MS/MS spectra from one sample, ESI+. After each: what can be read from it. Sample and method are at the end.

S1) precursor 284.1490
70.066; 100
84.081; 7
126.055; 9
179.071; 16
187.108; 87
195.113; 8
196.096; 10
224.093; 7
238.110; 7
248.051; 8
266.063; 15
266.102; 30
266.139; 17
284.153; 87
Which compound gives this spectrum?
Mass differences fit H2O to 266.139. By mass alone: 126.055 C6H8NO2+, 84.081 C5H10N+, 70.066 C4H8N+. Often a marker: 70.066 (proline immonium); isomers are possible. RT = 220 s

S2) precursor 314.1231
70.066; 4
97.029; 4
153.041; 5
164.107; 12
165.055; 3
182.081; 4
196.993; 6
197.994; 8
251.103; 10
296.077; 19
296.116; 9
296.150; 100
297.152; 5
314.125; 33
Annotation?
The ion is C14H20NO7+. This ion alone may not settle the call. Some main peaks are unassigned, so the spectrum may be mixed. RT = 221 s

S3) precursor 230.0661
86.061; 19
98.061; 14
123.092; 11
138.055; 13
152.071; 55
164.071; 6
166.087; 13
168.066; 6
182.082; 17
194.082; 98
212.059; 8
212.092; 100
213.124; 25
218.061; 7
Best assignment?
By mass alone: 168.066 C8H10NO3+, 152.071 C8H10NO2+, 138.055 C7H8NO2+, 98.061 C5H8NO+, 86.061 C4H8NO+. RT = 219 s

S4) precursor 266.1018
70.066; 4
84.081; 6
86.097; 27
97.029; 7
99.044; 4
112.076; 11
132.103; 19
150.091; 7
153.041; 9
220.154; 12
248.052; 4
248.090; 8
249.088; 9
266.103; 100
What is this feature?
Ion formula probably C13H16NO5+. RT = 220 s.
Peaks: m/z 70.066 C4H8N+; m/z 84.081 C5H10N+; m/z 86.097 C5H12N+; m/z 97.029 C5H5O2+; m/z 99.044 C5H7O2+; m/z 112.076 C6H10NO+; m/z 150.091 C9H12NO+; m/z 266.103 precursor

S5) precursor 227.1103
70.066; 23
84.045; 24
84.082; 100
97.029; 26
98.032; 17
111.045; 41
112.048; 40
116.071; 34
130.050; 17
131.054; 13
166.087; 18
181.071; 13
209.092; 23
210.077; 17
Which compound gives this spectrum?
By mass alone: 130.050 C5H8NO3+, 116.071 C5H10NO2+, 111.045 C6H7O2+, 97.029 C5H5O2+, 70.066 C4H8N+. Often a marker: 70.066 (proline immonium); isomers are possible. RT = 219 s

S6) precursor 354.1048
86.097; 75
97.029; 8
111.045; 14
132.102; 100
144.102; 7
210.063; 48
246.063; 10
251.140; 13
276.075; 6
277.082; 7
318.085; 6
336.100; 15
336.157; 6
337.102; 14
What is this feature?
By mass alone: 144.102 C7H14NO2+, 132.102 C6H14NO2+, 111.045 C6H7O2+, 97.029 C5H5O2+, 86.097 C5H12N+. Often a marker: 86.097 (leucine or isoleucine immonium); isomers are possible. RT = 219 s

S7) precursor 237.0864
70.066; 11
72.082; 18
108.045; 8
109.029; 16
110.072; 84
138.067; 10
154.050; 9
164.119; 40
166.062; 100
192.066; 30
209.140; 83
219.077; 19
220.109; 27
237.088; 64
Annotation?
Mass differences fit H2O to 219.077, CH3NO to 192.066. By mass alone: 109.029 C6H5O2+, 108.045 C6H6NO+, 72.082 C4H10N+, 70.066 C4H8N+. RT = 221 s

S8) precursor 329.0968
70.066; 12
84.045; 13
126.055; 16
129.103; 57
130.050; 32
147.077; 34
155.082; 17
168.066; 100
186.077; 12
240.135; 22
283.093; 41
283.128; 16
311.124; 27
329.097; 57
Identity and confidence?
Candidate ion formulas, none certain: C13H17N2O8+ (77% of fragment height). The first would be C13H16N2O8 as [M+H]+. Assuming C13H17N2O8+: peaks explained: 283.093 C12H15N2O6+, 186.077 C8H12NO4+, 168.066 C8H10NO3+, 155.082 C7H11N2O2+, 147.077 C5H11N2O3+, 130.050 C5H8NO3+, 129.103 C6H13N2O+, 126.055 C6H8NO2+, 84.045 C4H6NO+, 70.066 C4H8N+. Mass differences fit CH2O2 to 283.093. RT = 219 s

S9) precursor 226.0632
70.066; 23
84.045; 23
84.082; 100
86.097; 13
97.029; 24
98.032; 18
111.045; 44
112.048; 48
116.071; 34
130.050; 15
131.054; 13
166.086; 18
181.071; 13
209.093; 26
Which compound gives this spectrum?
By mass alone: 111.045 C6H7O2+, 97.029 C5H5O2+, 84.082 C5H10N+, 84.045 C4H6NO+, 70.066 C4H8N+. Often a marker: 84.082 (lysine or pipecolate immonium), 84.045 (glutamate or glutamine fragment), 70.066 (proline immonium); isomers are possible. RT = 221 s

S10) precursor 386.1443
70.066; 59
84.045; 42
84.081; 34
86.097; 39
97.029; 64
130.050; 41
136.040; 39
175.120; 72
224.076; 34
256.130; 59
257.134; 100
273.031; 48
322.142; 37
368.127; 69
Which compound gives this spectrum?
By mass alone: 130.050 C5H8NO3+, 97.029 C5H5O2+, 86.097 C5H12N+, 84.081 C5H10N+, 84.045 C4H6NO+, 70.066 C4H8N+. Often a marker: 86.097 (leucine or isoleucine immonium), 84.081 (lysine or pipecolate immonium), 84.045 (glutamate or glutamine fragment); isomers are possible. RT = 218 s

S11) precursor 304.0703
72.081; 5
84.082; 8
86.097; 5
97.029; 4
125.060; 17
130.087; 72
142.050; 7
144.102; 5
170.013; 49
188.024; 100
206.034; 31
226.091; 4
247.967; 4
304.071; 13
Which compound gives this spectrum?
Candidate ion formulas, none certain: C8H20NO7P2+ (85% of fragment height). By mass alone: 144.102 C7H14NO2+, 142.050 C6H8NO3+, 130.087 C6H12NO2+, 125.060 C7H9O2+, 84.082 C5H10N+. RT = 218 s

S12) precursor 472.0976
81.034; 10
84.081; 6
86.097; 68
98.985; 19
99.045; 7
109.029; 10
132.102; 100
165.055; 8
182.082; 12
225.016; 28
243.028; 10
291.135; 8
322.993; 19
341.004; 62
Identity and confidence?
By mass alone: 132.102 C6H14NO2+, 109.029 C6H5O2+, 99.045 C5H7O2+, 86.097 C5H12N+, 84.081 C5H10N+, 81.034 C5H5O+. Often a marker: 86.097 (leucine or isoleucine immonium); isomers are possible. RT = 218 s

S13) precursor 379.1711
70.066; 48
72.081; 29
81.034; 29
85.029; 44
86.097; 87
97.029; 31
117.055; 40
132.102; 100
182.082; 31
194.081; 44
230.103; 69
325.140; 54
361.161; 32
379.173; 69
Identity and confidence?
Candidate ion formulas, none certain: C15H27N2O9+ (86% of fragment height). The first would be C15H26N2O9 as [M+H]+. Assuming C15H27N2O9+: assigned ions: 361.161 C15H25N2O8+, 325.140 C15H21N2O6+, 230.103 C10H16NO5+, 194.081 C10H12NO3+, 182.082 C9H12NO3+, 132.102 C6H14NO2+, 117.055 C5H9O3+, 97.029 C5H5O2+, 86.097 C5H12N+, 85.029 C4H5O2+, 81.034 C5H5O+, 72.081 C4H10N+, 70.066 C4H8N+. Mass differences fit H2O to 361.161. RT = 219 s

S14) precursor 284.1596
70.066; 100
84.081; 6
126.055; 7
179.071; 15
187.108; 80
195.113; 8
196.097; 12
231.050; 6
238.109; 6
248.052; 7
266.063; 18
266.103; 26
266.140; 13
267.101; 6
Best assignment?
Candidate ion formulas, none certain: C13H22N3O4+ (67% of fragment height). The first would be C13H21N3O4 as [M+H]+. Assuming C13H22N3O4+: assigned ions: 238.109 C12H16NO4+, 196.097 C10H14NO3+, 195.113 C10H15N2O2+, 187.108 C8H15N2O3+, 179.071 C10H11O3+, 126.055 C6H8NO2+, 84.081 C5H10N+, 70.066 C4H8N+. RT = 221 s

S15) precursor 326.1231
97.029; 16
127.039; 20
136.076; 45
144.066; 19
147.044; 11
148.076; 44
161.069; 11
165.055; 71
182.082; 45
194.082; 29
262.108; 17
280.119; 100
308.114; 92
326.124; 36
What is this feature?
Likely N-Fructosyl tyrosine, O=C(O)C(Cc1ccc(O)cc1)NCC1(O)OC(CO)C(O)C1O or a close isomer (C15H21NO8, [M+H-H2O]+). RT = 221 s.
Candidates for C15H21NO8 [M+H-H2O]+, with the chance of each: 25% N-Fructosyl tyrosine, O=C(O)C(Cc1ccc(O)cc1)NCC1(O)OC(CO)C(O)C1O; 12% N-(1-deoxy-fructopyranos-1-yl)-tyrosine betaine, O=C(O)C(Cc1ccc(O)cc1)NCC1(O)OCC(O)C(O)C1O; 8% O=C(O)C(Cc1ccc(O)cc1)NCC(=O)C(O)C(O)C(O)CO; 7% O=C(O)C(Cc1ccc(O)cc1)NC1(CO)OC(CO)C(O)C1O; 48% none of these
Peaks: m/z 97.029 C5H5O2+; m/z 127.039 C6H7O3+; m/z 136.076 C8H10NO+; m/z 144.066 C6H10NO3+; m/z 147.044 C9H7O2+; m/z 148.076 C9H10NO+; m/z 165.055 C9H9O3+; m/z 182.082 C9H12NO3+; m/z 194.082 C10H12NO3+; m/z 262.108 C14H16NO4+; m/z 280.119 C14H18NO5+; m/z 308.114 C15H18NO6+; m/z 326.124 precursor

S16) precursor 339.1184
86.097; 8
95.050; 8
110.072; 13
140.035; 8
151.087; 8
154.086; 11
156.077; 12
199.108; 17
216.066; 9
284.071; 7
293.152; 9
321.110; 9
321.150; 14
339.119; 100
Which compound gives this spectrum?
Ion formula probably C15H19N2O7+. RT = 221 s.
Peaks: m/z 86.097 C5H12N+; m/z 95.050 C6H7O+; m/z 140.035 C6H6NO3+; m/z 151.087 C8H11N2O+; m/z 154.086 C8H12NO2+; m/z 199.108 C9H15N2O3+; m/z 216.066 C12H10NO3+; m/z 321.110 C15H17N2O6+; m/z 339.119 precursor

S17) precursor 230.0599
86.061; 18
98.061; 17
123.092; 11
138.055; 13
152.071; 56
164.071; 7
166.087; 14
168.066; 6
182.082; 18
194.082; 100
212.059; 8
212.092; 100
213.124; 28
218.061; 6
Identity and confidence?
By mass alone: 168.066 C8H10NO3+, 152.071 C8H10NO2+, 138.055 C7H8NO2+, 123.092 C7H11N2+, 98.061 C5H8NO+, 86.061 C4H8NO+. RT = 219 s

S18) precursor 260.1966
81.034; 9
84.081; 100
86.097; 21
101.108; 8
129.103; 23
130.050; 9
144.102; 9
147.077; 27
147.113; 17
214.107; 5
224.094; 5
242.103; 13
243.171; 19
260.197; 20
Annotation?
Likely H-Lys-Leu-OH, CC(C)CC(NC(=O)C(N)CCCCN)C(=O)O or a close isomer (C12H25N3O3, [M+H]+). Class: Carboxylic acids and derivatives. RT = 220 s.
Candidates for C12H25N3O3 [M+H]+, with the chance of each: 9% Lysyl-Isoleucine, CCC(C)C(NC(=O)C(N)CCCCN)C(=O)O; 5% isoleucyl-lysine, CCC(C)C(N)C(=O)NC(CCCCN)C(=O)O; 5% H-Lys-Leu-OH, CC(C)CC(NC(=O)C(N)CCCCN)C(=O)O; 3% 6-amino-2-(2-aminohexanoylamino)hexanoic acid, CCCCC(N)C(=O)NC(CCCCN)C(=O)O; 78% none of these
Peaks: m/z 81.034 C5H5O+; m/z 84.081 C5H10N+; m/z 86.097 C5H12N+; m/z 101.108 C5H13N2+; m/z 129.103 C6H13N2O+; m/z 130.050 C5H8NO3+; m/z 144.102 C7H14NO2+; m/z 147.077 C5H11N2O3+; m/z 147.113 C6H15N2O2+; m/z 243.171 C12H23N2O3+; m/z 260.197 precursor

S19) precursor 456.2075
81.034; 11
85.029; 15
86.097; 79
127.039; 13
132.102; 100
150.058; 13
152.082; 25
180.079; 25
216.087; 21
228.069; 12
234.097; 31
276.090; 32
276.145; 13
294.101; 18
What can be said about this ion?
C18H34NO12+; most likely C18H33NO12 as [M+H]+. No structure assigned. RT = 220 s.
Peaks: m/z 81.034 C5H5O+; m/z 85.029 C4H5O2+; m/z 86.097 C5H12N+; m/z 127.039 C6H7O3+; m/z 132.102 C6H14NO2+; m/z 180.079 C10H12O3+•; m/z 216.087 C9H14NO5+; m/z 276.145 C12H22NO6+

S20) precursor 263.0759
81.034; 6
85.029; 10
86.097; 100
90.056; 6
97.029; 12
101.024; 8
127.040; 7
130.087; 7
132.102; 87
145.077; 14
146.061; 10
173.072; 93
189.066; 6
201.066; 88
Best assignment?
By mass alone: 127.040 C6H7O3+, 101.024 C4H5O3+, 97.029 C5H5O2+, 90.056 C3H8NO2+, 85.029 C4H5O2+, 81.034 C5H5O+. RT = 219 s

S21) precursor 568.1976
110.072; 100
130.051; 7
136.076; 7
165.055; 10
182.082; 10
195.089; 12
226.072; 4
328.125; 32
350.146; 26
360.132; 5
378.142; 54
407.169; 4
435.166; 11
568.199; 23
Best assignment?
By mass alone: 136.076 C8H10NO+, 130.051 C5H8NO3+, 110.072 C5H8N3+. Often a marker: 110.072 (histidine immonium); isomers are possible. RT = 219 s

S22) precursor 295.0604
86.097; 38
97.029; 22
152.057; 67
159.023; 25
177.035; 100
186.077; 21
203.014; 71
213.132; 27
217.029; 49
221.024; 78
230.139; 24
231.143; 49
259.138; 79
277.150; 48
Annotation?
By mass alone: 97.029 C5H5O2+, 86.097 C5H12N+. Often a marker: 86.097 (leucine or isoleucine immonium); isomers are possible. RT = 218 s

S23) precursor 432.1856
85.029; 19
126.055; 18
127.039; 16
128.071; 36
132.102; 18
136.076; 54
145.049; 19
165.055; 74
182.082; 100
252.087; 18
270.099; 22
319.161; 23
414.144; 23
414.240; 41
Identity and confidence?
By mass alone: 136.076 C8H10NO+, 128.071 C6H10NO2+, 127.039 C6H7O3+, 126.055 C6H8NO2+, 85.029 C4H5O2+. Often a marker: 136.076 (tyrosine immonium); isomers are possible. RT = 219 s

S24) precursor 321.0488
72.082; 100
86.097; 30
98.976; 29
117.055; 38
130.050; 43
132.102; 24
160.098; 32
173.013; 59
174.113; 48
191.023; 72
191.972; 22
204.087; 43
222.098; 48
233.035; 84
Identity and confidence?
By mass alone: 130.050 C5H8NO3+, 117.055 C5H9O3+, 86.097 C5H12N+, 72.082 C4H10N+. Often a marker: 86.097 (leucine or isoleucine immonium); isomers are possible. RT = 219 s

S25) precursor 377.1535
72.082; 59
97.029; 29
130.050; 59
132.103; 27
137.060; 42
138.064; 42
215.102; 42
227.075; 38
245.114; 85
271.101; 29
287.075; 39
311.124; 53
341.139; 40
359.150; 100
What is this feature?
Mass differences fit C6H10O5 to 215.102. By mass alone: 132.103 C6H14NO2+, 130.050 C5H8NO3+, 97.029 C5H5O2+, 72.082 C4H10N+. RT = 218 s

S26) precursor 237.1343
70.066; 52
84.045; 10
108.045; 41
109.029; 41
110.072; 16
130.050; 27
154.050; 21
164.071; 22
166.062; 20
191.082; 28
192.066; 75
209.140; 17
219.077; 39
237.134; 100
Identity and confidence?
Ion formula probably C11H17N4O2+. RT = 219 s.
Peaks: m/z 70.066 C4H8N+; m/z 84.045 C4H6NO+; m/z 108.045 C6H6NO+; m/z 109.029 C6H5O2+; m/z 110.072 C5H8N3+; m/z 164.071 C9H10NO2+; m/z 166.062 C7H8N3O2+; m/z 191.082 C10H11N2O2+; m/z 209.140 C10H17N4O+; m/z 237.134 precursor

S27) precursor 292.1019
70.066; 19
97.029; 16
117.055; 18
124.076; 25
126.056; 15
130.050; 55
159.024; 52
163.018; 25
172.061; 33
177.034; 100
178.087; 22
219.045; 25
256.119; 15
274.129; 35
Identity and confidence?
Ion formula probably C11H18NO8+. Some main peaks are unassigned, so the spectrum may be mixed. RT = 219 s

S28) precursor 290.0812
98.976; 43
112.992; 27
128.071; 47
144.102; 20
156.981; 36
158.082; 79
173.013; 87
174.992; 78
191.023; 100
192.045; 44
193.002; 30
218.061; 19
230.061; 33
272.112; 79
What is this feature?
Mass differences fit C2H4O2 to 230.061. By mass alone: 158.082 C7H12NO3+, 144.102 C7H14NO2+, 128.071 C6H10NO2+. RT = 218 s

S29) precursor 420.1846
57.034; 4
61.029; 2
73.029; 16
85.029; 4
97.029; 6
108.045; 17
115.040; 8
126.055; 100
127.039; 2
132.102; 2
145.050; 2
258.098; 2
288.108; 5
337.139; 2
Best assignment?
Candidate ion formulas, none certain: C18H30NO10+ (93% of fragment height). By mass alone: 126.055 C6H8NO2+, 115.040 C5H7O3+, 108.045 C6H6NO+, 97.029 C5H5O2+, 73.029 C3H5O2+. RT = 221 s

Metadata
Source given for the study: cereal vinegar sediment (food)
Mass spectrometer: Q Exactive HF-X
Extract: 80% methanol
Material: cereal vinegar sediment
Method: positive mode, HSS T3, Q Exactive HF-X
Project: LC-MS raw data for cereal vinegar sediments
Tags: cereal vinegar sediment, LC-MS
Repository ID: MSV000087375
